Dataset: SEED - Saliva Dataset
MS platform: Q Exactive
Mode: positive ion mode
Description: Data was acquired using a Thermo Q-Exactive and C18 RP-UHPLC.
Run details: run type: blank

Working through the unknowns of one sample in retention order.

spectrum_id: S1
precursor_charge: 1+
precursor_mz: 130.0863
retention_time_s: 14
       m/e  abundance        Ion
    56.050          2
    57.070          3
    60.056          2
    70.065          3
    72.081          7 C4H10N+ (loss of C2H2O2)
    74.097          4 C4H12N+ (loss of C2O2)
    83.061          4
    84.044         69 C4H6NO+ (loss of C2H6O)
    84.081        100 C5H10N+ (loss of CH2O2)
    85.084          4
    87.004          6
    88.953          4
    88.990          2
   101.025          3
   102.022         11
   106.004          3
   107.001         11
   107.951          3
   113.964          3
   120.032          4
   125.011          3
   125.961          4
   130.086         40 C6H12NO2+ (precursor)
Result: Likely formula C6H11NO2 ([M+H]+, ion C6H12NO2+). This scan alone may not settle the call. Confidence 0.89.
Candidates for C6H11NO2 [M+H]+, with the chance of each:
Pipecolic acid, O=C(O)C1CCCCN1 (0.30)
N-Methyl-L-proline, CN1CCCC1C(=O)O (0.03)
4-Methyl-2-pyroolidine carboxylic acid, CC1CNC(C(=O)O)C1 (0.03)
something else (0.64)

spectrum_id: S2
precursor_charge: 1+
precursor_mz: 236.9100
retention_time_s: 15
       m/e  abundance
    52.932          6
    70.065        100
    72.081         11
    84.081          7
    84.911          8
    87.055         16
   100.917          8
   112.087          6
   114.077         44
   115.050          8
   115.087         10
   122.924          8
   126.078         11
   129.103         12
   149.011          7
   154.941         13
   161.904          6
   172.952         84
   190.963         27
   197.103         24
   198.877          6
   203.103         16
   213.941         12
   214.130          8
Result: Likely inorganic or metal-containing ion. This scan alone may not settle the call. Confidence 0.78.

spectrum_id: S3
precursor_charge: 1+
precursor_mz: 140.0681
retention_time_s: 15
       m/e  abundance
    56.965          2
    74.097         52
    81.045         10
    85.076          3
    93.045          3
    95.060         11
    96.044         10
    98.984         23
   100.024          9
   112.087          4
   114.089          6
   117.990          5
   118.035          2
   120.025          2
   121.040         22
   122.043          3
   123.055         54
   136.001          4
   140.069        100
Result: Fragments with one fitting formula: 95.060 C5H7N2+, 93.045 C5H5N2+, 81.045 C4H5N2+. No confident formula. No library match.

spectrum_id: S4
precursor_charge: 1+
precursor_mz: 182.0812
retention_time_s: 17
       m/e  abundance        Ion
    69.034         10 C4H5O+ (loss of C5H7NO2)
    72.937          5
    83.049          4
    85.029          3
    90.947          3
    91.054          7 C7H7+ benzyl/tropylium
    95.049          3
   111.044          3
   113.964         44
   119.049         22 C8H7O+ (loss of CH5NO2)
   123.044         38 C7H7O2+ (loss of C2H5NO)
   129.055          3
   130.982          2
   131.974         27
   136.076        100 C8H10NO+ tyrosine immonium
   137.079          4
   141.921          2
   141.959          8
   147.044         19 C9H7O2+ (loss of H2O + NH3)
   159.013         12
   159.932          3
   159.969         11
   165.055         39 C9H9O3+ (loss of NH3)
   166.058          2
   172.952          4
   176.945          3
   176.972          3
   182.081          8 C9H12NO3+ (precursor)
Result: [M+H]+ of C9H11NO3, probably Tyrosine, NC(Cc1ccc(O)cc1)C(=O)O. Confidence 0.76.
Candidates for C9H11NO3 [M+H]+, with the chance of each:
Tyrosine, NC(Cc1ccc(O)cc1)C(=O)O (0.76)
something else (0.24)

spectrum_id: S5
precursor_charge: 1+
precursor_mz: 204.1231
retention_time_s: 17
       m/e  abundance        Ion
    60.045          8 C2H6NO+ (loss of C7H12O3)
    60.081         17 C3H10N+ (loss of C6H8O4)
    70.065          8 C4H8N+ (loss of C5H10O4)
    72.081          3
    84.044         10 C4H6NO+ (loss of C5H12O3)
    85.028        100 C4H5O2+ (loss of C5H13NO2)
    86.032          3
    86.097          2
    96.044          5 C5H6NO+ (loss of C4H12O3)
    97.028          2
    98.060          7 C5H8NO+ (loss of C4H10O3)
   101.017         13
   109.028          2
   116.071         26 C5H10NO2+ (loss of C4H8O2)
   117.074          4
   126.055         21 C6H8NO2+ (loss of C3H10O2)
   128.951          6
   138.055         64 C7H8NO2+ (loss of C2H10O2)
   139.058          2
   144.065         18 C6H10NO3+ (loss of C3H8O)
   144.102          4 C7H14NO2+ (loss of C2H4O2)
   145.050         16 C6H9O4+ (loss of C3H9N)
   146.962          5
   160.096          2
   168.066          7
   172.952          3
   180.991          5
   181.988          3
   186.074          4
   186.112          2
   204.123         39 C9H18NO4+ (precursor)
Result: [M]+ of C9H18NO4; a weak lead is Acetylcarnitine, CC(=O)OC(CC(=O)O)C[N+](C)(C)C or something close to it. Confidence 0.56.
Candidates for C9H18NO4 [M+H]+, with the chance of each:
Acetylcarnitine, CC(=O)OC(CC(=O)O)C[N+](C)(C)C (0.30)
something else (0.70)

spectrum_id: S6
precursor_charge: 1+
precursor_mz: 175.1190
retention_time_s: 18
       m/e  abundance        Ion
    60.056         45
    70.065        100 C4H8N+ (loss of C2H7N3O2)
    72.081          5 C4H10N+ (loss of C2H5N3O2)
    74.931          7
    83.060          4 C4H7N2+ (loss of C2H8N2O2)
    84.044         16 C4H6NO+ (loss of C2H9N3O)
    84.960         10
    88.039         15 C3H6NO2+ (loss of C3H9N3)
    92.900         19
   106.992          4
   111.055          6 C5H7N2O+ (loss of CH8N2O)
   112.076         13
   112.087          5 C5H10N3+ (loss of CH5NO2)
   113.071         31 C5H9N2O+ (loss of CH6N2O)
   113.964          4
   114.055          8 C5H8NO2+ (loss of CH7N3)
   115.087         12 C5H11N2O+ (loss of CH4N2O)
   116.071         60 C5H10NO2+ (loss of CH5N3)
   117.074          7
   124.069          3
   125.003          8
   129.066          5 C5H9N2O2+ (loss of CH6N2)
   130.050         10
   130.097         18 C5H12N3O+ (loss of CH3NO)
   133.927         16
   151.938         64
   152.939          4
   157.061          9
   157.108          4
   158.093         17 C6H12N3O2+ (loss of NH3)
   159.077         52
   169.948          9
   172.952          5
   175.119         57 C6H15N4O2+ (precursor)
Result: [M+H]+ of C6H14N4O2; best candidate, uncertain: Arginine, NC(N)=NCCCC(N)C(=O)O. Class: Carboxylic acids and derivatives. Confidence 0.70.
Candidates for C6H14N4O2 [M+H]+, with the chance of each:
Arginine, NC(N)=NCCCC(N)C(=O)O (0.70)
something else (0.30)

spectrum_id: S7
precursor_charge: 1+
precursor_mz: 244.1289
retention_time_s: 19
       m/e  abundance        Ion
    70.065         50 C4H8N+ (loss of C6H10N2O4)
    83.061         36 C4H7N2+ (loss of C6H11NO4)
    84.045         43 C4H6NO+ (loss of C6H12N2O3)
    84.081         20 C5H10N+ (loss of C5H8N2O4)
   101.071          5 C4H9N2O+ (loss of C6H9NO3)
   101.107          3
   112.051         11 C4H6N3O+ (loss of C6H12O3)
   116.071         86 C5H10NO2+ (loss of C5H8N2O2)
   129.066         15 C5H9N2O2+ (loss of C5H9NO2)
   129.102          5 C6H13N2O+ (loss of C4H5NO3)
   130.050          6 C5H8NO3+ (loss of C5H10N2O)
   147.076         10 C5H11N2O3+ (loss of C5H7NO)
   172.953          4
   180.114          3
   181.097         12 C9H13N2O2+ (loss of CH5NO2)
   209.092         14 C10H13N2O3+ (loss of H2O + NH3)
   226.119        100 C10H16N3O3+ (loss of H2O)
   227.103         77 C10H15N2O4+ (loss of NH3)
   228.106          5
   244.131          7 C10H18N3O4+ (precursor)
Result: [M+H]+ of C10H17N3O4; a weak lead is glutaminylproline, NC(=O)CCC(N)C(=O)N1CCCC1C(=O)O or something close to it. Class: Carboxylic acids and derivatives. Confidence 0.61.
Candidates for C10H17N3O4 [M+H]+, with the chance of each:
glutaminylproline, NC(=O)CCC(N)C(=O)N1CCCC1C(=O)O (0.61)
something else (0.39)

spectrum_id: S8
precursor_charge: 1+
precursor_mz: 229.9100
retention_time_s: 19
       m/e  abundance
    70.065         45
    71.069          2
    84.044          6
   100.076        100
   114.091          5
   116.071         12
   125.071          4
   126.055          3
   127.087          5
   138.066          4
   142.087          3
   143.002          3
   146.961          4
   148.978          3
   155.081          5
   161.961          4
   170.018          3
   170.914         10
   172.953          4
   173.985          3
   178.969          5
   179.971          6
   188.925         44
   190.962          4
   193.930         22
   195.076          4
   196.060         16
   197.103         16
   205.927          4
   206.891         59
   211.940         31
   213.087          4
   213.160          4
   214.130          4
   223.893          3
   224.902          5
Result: No confident formula. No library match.
